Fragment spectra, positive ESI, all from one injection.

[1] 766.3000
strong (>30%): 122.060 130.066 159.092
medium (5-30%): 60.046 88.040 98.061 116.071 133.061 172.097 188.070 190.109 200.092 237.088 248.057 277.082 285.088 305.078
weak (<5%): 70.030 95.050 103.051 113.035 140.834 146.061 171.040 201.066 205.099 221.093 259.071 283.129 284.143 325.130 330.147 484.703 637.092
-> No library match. No confident formula. Small ions: 159.092 C10H11N2+, 130.066 C9H8N+, 116.071 C5H10NO2+, 98.061 C5H8NO+, 88.040 C3H6NO2+. Elutes at 46.9 min.

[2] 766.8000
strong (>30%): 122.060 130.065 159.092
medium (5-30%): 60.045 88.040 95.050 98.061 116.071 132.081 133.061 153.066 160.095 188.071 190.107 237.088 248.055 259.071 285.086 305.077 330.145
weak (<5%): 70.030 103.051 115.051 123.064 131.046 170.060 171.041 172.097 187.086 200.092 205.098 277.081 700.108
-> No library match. No confident formula. Small ions: 159.092 C10H11N2+, 153.066 C7H9N2O2+, 132.081 C9H10N+, 130.065 C9H8N+, 116.071 C5H10NO2+, 98.061 C5H8NO+, 95.050 C6H7O+, 88.040 C3H6NO2+, 60.045 C2H6NO+. Elutes at 46.9 min.

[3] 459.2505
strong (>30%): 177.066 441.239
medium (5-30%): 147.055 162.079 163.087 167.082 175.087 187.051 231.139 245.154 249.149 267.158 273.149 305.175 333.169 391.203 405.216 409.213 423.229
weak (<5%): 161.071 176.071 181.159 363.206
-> Ion C25H35N2O6+, likely [M+H]+ of C25H34N2O6; structure open. Estimated probability 0.86. Elutes at 46.9 min.
Assigned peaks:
147.055: C8H7N2O+
161.071: C9H9N2O+
163.087: C9H11N2O+
167.082: C8H11N2O2+
175.087: C10H11N2O+
176.071: C10H10NO2+
177.066: C9H9N2O2+
181.159: C12H21O+
187.051: C10H7N2O2+
231.139: C15H19O2+
245.154: C16H21O2+
249.149: C15H21O3+
267.158: C15H23O4+ loss of C10H12N2O2
273.149: C17H21O3+ loss of C8H14N2O3
305.175: C18H25O4+ loss of C7H10N2O2
333.169: C19H25O5+ loss of C6H10N2O
363.206: C23H27N2O2+ loss of C2H8O4
391.203: C24H27N2O3+ loss of CH8O3
409.213: C24H29N2O4+ loss of CH6O2
423.229: C25H31N2O4+ loss of 2 H2O
441.239: C25H33N2O5+ loss of H2O

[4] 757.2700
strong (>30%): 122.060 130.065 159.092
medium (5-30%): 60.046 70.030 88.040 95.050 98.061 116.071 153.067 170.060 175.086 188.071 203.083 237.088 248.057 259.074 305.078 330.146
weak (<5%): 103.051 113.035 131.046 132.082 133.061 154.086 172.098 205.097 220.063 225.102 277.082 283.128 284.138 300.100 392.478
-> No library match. No confident formula. Small ions: 159.092 C10H11N2+, 130.065 C9H8N+, 116.071 C5H10NO2+, 98.061 C5H8NO+, 95.050 C6H7O+, 88.040 C3H6NO2+. Elutes at 46.9 min.

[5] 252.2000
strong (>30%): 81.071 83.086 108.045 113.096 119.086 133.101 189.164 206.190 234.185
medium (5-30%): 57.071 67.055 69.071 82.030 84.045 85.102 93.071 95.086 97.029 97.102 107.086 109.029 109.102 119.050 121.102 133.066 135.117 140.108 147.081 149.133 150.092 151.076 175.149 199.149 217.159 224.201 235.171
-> Tentative composition C15H26NO2+. Estimated probability 0.79. Elutes at 47.0 min.
Assigned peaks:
67.055: C5H7+ loss of C10H19NO2
69.071: C5H9+ loss of C10H17NO2
81.071: C6H9+ loss of C9H17NO2
82.030: C4H4NO+ loss of C11H22O
83.086: C6H11+ loss of C9H15NO2
84.045: C4H6NO+ loss of C11H20O
85.102: C6H13+ loss of C9H13NO2
93.071: C7H9+ loss of C8H17NO2
95.086: C7H11+ loss of C8H15NO2
97.029: C5H5O2+ loss of C10H21N
97.102: C7H13+ loss of C8H13NO2
107.086: C8H11+ loss of C7H15NO2
108.045: C6H6NO+ loss of C9H20O
109.029: C6H5O2+ loss of C9H21N
109.102: C8H13+ loss of C7H13NO2
113.096: C7H13O+ loss of C8H13NO
119.050: C8H7O+ loss of C7H19NO
119.086: C9H11+ loss of C6H15NO2
121.102: C9H13+ loss of C6H13NO2
133.066: C9H9O+ loss of C6H17NO
133.101: C10H13+ loss of C5H13NO2
135.117: C10H15+ loss of C5H11NO2
140.108: C8H14NO+ loss of C7H12O
149.133: C11H17+ loss of C4H9NO2
150.092: C9H12NO+ loss of C6H14O
151.076: C9H11O2+ loss of C6H15N
175.149: C13H19+ loss of C2H7NO2
189.164: C14H21+ loss of CH5NO2
199.149: C15H19+ loss of 2 H2O + NH3
206.190: C14H24N+ loss of CH2O2
217.159: C15H21O+ loss of H2O + NH3
224.201: C14H26NO+ loss of CO
234.185: C15H24NO+ loss of H2O
235.171: C15H23O2+ loss of NH3

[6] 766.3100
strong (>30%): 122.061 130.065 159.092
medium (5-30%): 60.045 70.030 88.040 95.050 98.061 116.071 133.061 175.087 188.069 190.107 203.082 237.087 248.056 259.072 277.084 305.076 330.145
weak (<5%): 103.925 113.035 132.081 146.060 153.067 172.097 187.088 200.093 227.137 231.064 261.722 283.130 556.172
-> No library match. No confident formula. Small ions: 159.092 C10H11N2+, 130.065 C9H8N+, 122.061 C7H8NO+, 116.071 C5H10NO2+, 98.061 C5H8NO+, 95.050 C6H7O+, 88.040 C3H6NO2+, 70.030 C3H4NO+, 60.045 C2H6NO+. Elutes at 47.0 min.

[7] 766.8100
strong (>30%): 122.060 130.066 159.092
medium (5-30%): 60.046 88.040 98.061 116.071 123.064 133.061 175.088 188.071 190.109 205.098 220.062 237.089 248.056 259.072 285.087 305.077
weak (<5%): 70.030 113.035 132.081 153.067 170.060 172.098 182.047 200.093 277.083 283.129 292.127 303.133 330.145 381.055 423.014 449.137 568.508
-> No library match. No confident formula. Small ions: 159.092 C10H11N2+, 130.066 C9H8N+, 122.060 C7H8NO+, 116.071 C5H10NO2+, 98.061 C5H8NO+, 88.040 C3H6NO2+. Elutes at 47.0 min.

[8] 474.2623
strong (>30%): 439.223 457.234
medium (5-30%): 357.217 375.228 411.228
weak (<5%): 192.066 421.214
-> Tentative composition C25H36N3O6+. Estimated probability 0.64. Elutes at 47.1 min.
Assigned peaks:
357.217: C21H29N2O3+ loss of C4H7NO3
375.228: C21H31N2O4+ loss of C4H5NO2
411.228: C24H31N2O4+ loss of CH5NO2
439.223: C25H31N2O5+ loss of H2O + NH3
457.234: C25H33N2O6+ loss of NH3

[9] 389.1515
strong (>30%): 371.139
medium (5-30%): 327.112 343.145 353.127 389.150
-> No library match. Tentative formulas, best first: C20H22FN2O5+ (score 0.51, explains 86%); C15H25N4O6S+ (score 0.14, explains 81%); C20H27ClNaO4+ (score 0.10, explains 81%). The first would be C20H21FN2O5 as [M+H]+. If C20H22FN2O5+: peaks explained: 371.139 C20H20FN2O4+, 343.145 C19H20FN2O3+. Neutral losses: H2O to 371.139. Elutes at 47.2 min.

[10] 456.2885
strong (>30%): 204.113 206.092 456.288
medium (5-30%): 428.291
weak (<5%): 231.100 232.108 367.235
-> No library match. Tentative formulas, best first: C26H38N3O4+ (score 0.35, explains 80%). Neutral losses: CO to 428.291. Elutes at 47.3 min.

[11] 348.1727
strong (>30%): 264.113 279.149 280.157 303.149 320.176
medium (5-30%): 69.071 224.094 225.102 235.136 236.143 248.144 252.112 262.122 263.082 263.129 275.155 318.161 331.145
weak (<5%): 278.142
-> Ion C21H22N3O2+, likely [M+H]+ of C21H21N3O2; structure open. Estimated probability 0.77. Elutes at 47.3 min.
Assigned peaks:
69.071: C5H9+
224.094: C14H12N2O+•
225.102: C14H13N2O+ loss of C7H9NO
235.136: C17H17N+•
236.143: C17H18N+ loss of C4H4N2O2
248.144: C18H18N+ loss of C3H4N2O2
252.112: C15H14N3O+ loss of C6H8O
263.082: C16H11N2O2+ loss of C5H11N
264.113: C16H14N3O+ loss of C5H8O
275.155: C19H19N2+ loss of C2H3NO2
279.149: C18H19N2O+ loss of C3H3NO
280.157: C18H20N2O+•
303.149: C20H19N2O+ loss of CH3NO
318.161: C20H20N3O+ loss of CH2O
320.176: C20H22N3O+ loss of CO
331.145: C21H19N2O2+ loss of NH3

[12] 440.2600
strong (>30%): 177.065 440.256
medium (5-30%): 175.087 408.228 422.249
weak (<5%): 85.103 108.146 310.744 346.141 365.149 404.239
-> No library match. No confident formula. Neutral losses: H2O to 422.249, 2 H2O to 404.239. Elutes at 47.3 min.

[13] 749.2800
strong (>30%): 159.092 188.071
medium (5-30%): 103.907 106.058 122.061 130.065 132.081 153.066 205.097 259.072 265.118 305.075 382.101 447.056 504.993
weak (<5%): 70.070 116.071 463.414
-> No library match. Tentative formulas, best first: C35H45N2O16+ (score 0.14, explains 81%). Small ions: 159.092 C10H11N2+, 132.081 C9H10N+, 130.065 C9H8N+, 122.061 C7H8NO+. Elutes at 47.5 min.

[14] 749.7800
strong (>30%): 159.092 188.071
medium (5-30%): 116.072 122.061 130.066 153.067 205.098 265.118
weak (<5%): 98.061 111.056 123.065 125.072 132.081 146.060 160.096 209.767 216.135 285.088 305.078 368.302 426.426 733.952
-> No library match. No confident formula. Small ions: 159.092 C10H11N2+, 130.066 C9H8N+, 122.061 C7H8NO+, 116.072 C5H10NO2+. Elutes at 47.5 min.

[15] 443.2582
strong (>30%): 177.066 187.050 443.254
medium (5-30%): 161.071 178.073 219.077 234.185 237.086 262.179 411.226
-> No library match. Tentative formulas, best first: C25H35N2O5+ (score 0.11, explains 88%). Elutes at 47.5 min.

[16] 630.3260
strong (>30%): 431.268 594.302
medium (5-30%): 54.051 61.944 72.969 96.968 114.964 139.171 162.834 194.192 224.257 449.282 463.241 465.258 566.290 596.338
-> Tentative composition C33H48N3O7S+. Estimated probability 0.68. Elutes at 47.6 min.
Assigned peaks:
194.192: C13H24N+
449.282: C28H37N2O3+ loss of C5H11NO4S
465.258: C28H37N2O2S+ loss of C5H11NO5
594.302: C33H44N3O5S+ loss of 2 H2O
596.338: C33H46N3O7+ loss of H2S

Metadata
Organism: Streptomyces coelicolor
MS platform: Diones UltiMate 3000
Preparation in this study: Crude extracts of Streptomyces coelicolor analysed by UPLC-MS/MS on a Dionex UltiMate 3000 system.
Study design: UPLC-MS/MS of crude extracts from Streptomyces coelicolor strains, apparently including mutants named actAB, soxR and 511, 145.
Data set: Streptomyces data August 2019
